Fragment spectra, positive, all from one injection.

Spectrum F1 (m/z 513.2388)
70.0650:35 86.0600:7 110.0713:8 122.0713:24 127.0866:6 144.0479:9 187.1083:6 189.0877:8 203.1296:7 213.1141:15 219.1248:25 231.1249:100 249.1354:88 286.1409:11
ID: Tentative composition C23H37N4O7S+. This spectrum alone may not be enough to confirm it. Elutes at 72 s.

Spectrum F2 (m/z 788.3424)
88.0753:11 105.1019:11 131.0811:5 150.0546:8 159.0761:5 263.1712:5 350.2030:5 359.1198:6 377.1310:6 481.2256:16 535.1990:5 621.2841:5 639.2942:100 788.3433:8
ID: Small ions: 159.0761 C6H11N2O3+, 150.0546 C8H8NO2+, 131.0811 C5H11N2O2+, 105.1019 C4H13N2O+, 88.0753 C4H10NO+. Elutes at 73 s.

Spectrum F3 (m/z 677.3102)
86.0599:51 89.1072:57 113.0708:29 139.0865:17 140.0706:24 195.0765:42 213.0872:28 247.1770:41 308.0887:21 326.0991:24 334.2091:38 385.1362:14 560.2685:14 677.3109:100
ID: Small ions: 140.0706 C7H10NO2+, 139.0865 C7H11N2O+, 113.0708 C5H9N2O+, 89.1072 C4H13N2+, 86.0599 C4H8NO+. Elutes at 74 s.

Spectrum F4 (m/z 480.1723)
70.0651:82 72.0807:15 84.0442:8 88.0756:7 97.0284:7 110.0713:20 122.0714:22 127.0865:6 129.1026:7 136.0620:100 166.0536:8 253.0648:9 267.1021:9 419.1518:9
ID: Tentative composition C19H30NO13+. This ion alone may not settle the call. Elutes at 75 s.

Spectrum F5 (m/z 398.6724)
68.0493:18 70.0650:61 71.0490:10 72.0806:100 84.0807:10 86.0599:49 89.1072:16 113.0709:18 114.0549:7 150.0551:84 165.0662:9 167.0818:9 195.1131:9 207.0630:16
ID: Small ions: 113.0709 C5H9N2O+, 86.0599 C4H8NO+, 72.0806 C4H10N+, 70.0650 C4H8N+, 68.0493 C4H6N+. Possible markers: 70.0650 (proline immonium). Elutes at 75 s.

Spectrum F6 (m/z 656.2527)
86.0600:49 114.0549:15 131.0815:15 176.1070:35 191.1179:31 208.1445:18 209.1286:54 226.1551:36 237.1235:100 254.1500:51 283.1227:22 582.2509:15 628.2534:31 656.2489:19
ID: Losses from the precursor: C2H2O3 to 582.2509. Tentative composition C24H39N7NaO13+. This ion alone may not settle the call. Elutes at 77 s.

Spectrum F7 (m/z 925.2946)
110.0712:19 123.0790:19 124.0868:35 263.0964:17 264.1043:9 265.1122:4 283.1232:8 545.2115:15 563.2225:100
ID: Small ions: 124.0868 C6H10N3+, 110.0712 C5H8N3+. Possible markers: 110.0712 (histidine immonium). Elutes at 77 s.

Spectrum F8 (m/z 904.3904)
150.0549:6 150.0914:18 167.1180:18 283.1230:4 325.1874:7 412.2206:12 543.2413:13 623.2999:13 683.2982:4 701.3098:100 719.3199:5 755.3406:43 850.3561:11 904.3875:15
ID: Losses from the precursor: 3 H2O to 850.3561, C8H13NO5 to 701.3098. Small ions: 167.1180 C9H15N2O+, 150.0914 C9H12NO+. Elutes at 77 s.

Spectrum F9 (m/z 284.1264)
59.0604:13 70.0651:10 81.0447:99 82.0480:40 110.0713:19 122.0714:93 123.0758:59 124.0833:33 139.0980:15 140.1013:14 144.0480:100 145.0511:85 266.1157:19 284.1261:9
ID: Losses from the precursor: H2O to 266.1157. Small ions: 145.0511 C7H5N4+, 139.0980 C6H11N4+, 122.0714 C6H8N3+, 110.0713 C5H8N3+, 81.0447 C4H5N2+. Possible markers: 110.0713 (histidine immonium). Elutes at 79 s.

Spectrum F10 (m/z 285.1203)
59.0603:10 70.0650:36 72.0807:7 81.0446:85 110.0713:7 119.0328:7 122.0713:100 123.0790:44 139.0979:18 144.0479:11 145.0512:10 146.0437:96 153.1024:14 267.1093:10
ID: Tentative composition C11H17N4O5+. This spectrum alone may not be enough to confirm it. Elutes at 79 s.

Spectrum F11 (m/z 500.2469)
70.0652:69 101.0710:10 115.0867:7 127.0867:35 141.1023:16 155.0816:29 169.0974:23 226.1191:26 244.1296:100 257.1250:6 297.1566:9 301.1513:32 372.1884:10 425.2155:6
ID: Tentative composition C20H34N7O8+. Elutes at 79 s.

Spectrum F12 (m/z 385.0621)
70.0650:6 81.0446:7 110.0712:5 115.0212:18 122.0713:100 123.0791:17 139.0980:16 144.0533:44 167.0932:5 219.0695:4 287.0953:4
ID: Small ions: 167.0932 C7H11N4O+, 139.0980 C6H11N4+, 122.0713 C6H8N3+, 81.0446 C4H5N2+, 70.0650 C4H8N+. Elutes at 79 s.

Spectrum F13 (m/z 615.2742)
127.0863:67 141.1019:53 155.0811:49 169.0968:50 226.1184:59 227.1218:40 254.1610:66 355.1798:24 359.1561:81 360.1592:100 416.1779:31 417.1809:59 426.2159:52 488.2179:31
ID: Tentative composition C24H39N8O11+. Elutes at 80 s.
Candidates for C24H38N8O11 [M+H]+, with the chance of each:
  CC(NC(=O)CNC(=O)C(CC(=O)O)NC(=O)C(C)NC(=O)CNC(=O)C(C)NC(=O)C1CCCN1C(=O)CN)C(=O)O 6%
  NC(=O)CCC(N)C(=O)NC(CCC(N)=O)C(=O)N1CCCC1C(=O)NC(CCC(N)=O)C(=O)NC(CC(=O)O)C(=O)O 5%
  something else 89%

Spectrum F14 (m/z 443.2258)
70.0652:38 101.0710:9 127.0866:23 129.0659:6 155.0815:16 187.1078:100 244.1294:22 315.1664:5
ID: Ion C18H31N6O7+, likely [M+H]+ of C18H30N6O7; structure open. Elutes at 82 s.
Candidates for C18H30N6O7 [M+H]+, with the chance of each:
  CC(N)C(=O)NCC(=O)NC(C)C(=O)NCC(=O)N1CCCC1C(=O)NC(C)C(=O)O (in silico) 6%
  CC(NC(=O)C1CCCN1C(=O)CNC(=O)C(C)NC(=O)C(C)NC(=O)CN)C(=O)O (in silico) 5%
  something else 89%

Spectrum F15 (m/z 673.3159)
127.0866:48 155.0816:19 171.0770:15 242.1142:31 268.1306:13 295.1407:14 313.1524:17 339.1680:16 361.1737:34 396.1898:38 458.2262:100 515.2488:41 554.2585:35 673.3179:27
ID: Small ions: 171.0770 C7H11N2O3+, 155.0816 C7H11N2O2+, 127.0866 C6H11N2O+. Ranked ion formulas (unconfirmed): C27H45N8O12+, score 0.11. Elutes at 83 s.

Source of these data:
Sample origin: Burkholderia
Acquired on: Orbitrap ID-X
Preparation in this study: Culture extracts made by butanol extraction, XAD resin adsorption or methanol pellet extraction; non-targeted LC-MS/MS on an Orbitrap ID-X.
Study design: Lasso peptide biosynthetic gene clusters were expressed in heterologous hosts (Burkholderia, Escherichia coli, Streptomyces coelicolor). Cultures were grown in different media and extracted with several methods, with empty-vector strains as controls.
Medium: M9
Method: Orbitrap ID-X LC-MS/MS
Extract: XAD resin
Study: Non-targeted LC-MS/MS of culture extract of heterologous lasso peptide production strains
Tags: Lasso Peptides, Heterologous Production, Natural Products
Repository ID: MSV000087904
